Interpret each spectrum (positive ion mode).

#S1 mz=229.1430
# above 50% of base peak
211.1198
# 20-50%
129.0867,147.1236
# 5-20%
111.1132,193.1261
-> Tentative composition C12H21O4+. This scan alone may not settle the call. Much of the strong signal is not assigned to this ion. It comes off at 474 s.

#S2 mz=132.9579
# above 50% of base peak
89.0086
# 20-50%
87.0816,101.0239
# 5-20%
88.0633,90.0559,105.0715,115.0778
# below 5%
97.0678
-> Reads as inorganic or metal-containing ion. This scan alone may not settle the call. Confidence 0.67. It comes off at 474 s.

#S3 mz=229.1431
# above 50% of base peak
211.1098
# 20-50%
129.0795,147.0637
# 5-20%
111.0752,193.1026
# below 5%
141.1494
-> The ion is C12H21O4+. This scan alone may not settle the call. Much of the strong signal is not assigned to this ion. It comes off at 475 s.

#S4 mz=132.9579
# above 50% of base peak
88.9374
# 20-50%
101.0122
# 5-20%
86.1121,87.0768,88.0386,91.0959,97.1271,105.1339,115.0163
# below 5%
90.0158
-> Reads as inorganic or metal-containing ion. This scan alone may not settle the call. Confidence 0.74. It comes off at 475 s.

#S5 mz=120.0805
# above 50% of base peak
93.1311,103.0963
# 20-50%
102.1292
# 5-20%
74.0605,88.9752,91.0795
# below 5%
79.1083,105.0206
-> Tentative composition C8H10N+. This scan alone may not settle the call. Much of the strong signal is not assigned to this ion. It comes off at 476 s.

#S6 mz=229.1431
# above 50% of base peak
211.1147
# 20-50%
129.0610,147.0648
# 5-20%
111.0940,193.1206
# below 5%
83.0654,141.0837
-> The ion is C12H21O4+. This scan alone may not settle the call. Much of the strong signal is not assigned to this ion. It comes off at 476 s.

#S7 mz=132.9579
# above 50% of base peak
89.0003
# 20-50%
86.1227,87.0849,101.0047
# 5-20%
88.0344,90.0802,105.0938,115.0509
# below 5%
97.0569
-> Reads as inorganic or metal-containing ion. This scan alone may not settle the call. Confidence 0.69. It comes off at 476 s.

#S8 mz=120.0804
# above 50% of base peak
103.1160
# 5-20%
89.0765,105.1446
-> Tentative composition C8H10N+. This scan alone may not settle the call. Much of the strong signal is not assigned to this ion. It comes off at 477 s.

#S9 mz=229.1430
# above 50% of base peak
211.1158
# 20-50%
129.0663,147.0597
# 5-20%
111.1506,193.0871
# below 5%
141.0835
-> Tentative composition C12H21O4+. This scan alone may not settle the call. Much of the strong signal is not assigned to this ion. It comes off at 477 s.

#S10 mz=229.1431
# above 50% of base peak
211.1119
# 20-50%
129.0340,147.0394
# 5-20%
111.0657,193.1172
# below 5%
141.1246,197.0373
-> Tentative composition C12H21O4+. This scan alone may not settle the call. Much of the strong signal is not assigned to this ion. It comes off at 478 s.

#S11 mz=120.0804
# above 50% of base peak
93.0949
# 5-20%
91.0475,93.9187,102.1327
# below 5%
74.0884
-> Tentative composition C8H10N+. This scan alone may not settle the call. Much of the strong signal is not assigned to this ion. It comes off at 479 s.

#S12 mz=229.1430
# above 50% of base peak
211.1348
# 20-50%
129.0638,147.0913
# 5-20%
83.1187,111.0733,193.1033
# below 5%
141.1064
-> Likely formula C12H20O4 ([M+H]+, ion C12H21O4+). This scan alone may not settle the call. Confidence 0.71. It comes off at 479 s.
Peak assignments: m/z 211.1348 C12H19O3+ (H2O lost)

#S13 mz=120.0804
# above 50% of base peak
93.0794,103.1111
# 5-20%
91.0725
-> Tentative composition C8H10N+. This scan alone may not settle the call. Much of the strong signal is not assigned to this ion. It comes off at 480 s.

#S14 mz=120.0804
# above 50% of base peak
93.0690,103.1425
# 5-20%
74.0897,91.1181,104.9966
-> The ion is C8H10N+. This scan alone may not settle the call. Much of the strong signal is not assigned to this ion. It comes off at 482 s.

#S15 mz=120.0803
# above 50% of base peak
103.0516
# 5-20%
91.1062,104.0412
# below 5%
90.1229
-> Tentative composition C8H10N+. This scan alone may not settle the call. It comes off at 489 s.

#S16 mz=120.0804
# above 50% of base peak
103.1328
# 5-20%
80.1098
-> Tentative composition C8H10N+. This scan alone may not settle the call. Much of the strong signal is not assigned to this ion. It comes off at 493 s.

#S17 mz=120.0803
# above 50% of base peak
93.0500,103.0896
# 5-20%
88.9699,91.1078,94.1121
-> Tentative composition C8H10N+. This scan alone may not settle the call. Much of the strong signal is not assigned to this ion. It comes off at 494 s.

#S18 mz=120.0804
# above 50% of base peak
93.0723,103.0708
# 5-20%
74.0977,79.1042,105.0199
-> Tentative composition C8H10N+. This scan alone may not settle the call. Much of the strong signal is not assigned to this ion. It comes off at 495 s.

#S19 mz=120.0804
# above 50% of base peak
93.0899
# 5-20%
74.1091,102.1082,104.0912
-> Tentative composition C8H10N+. This scan alone may not settle the call. Much of the strong signal is not assigned to this ion. It comes off at 496 s.

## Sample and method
Source: Homo sapiens
Mass spectrometer: LTQ Orbitrap Velos (Thermo Scientific)
Material: maternal plasma
Data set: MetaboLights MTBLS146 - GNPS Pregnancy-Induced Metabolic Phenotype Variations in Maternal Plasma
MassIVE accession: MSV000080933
